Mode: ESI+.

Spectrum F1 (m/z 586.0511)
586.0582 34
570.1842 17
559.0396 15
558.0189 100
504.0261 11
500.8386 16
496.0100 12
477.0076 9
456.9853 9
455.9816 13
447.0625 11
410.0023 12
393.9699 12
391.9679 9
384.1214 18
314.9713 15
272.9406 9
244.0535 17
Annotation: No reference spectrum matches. Formula: undetermined. Precursor loses HCN to 559.0396, C2H4 to 558.0189. RT = 163 s

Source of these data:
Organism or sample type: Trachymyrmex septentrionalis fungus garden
Mass spectrometer: maXis
Method: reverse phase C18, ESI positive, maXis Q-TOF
Material: fungus garden
Latitude and longitude as deposited: 34.92 N, 79.35 W
Extract: dichloromethane-methanol 2:1
Dataset: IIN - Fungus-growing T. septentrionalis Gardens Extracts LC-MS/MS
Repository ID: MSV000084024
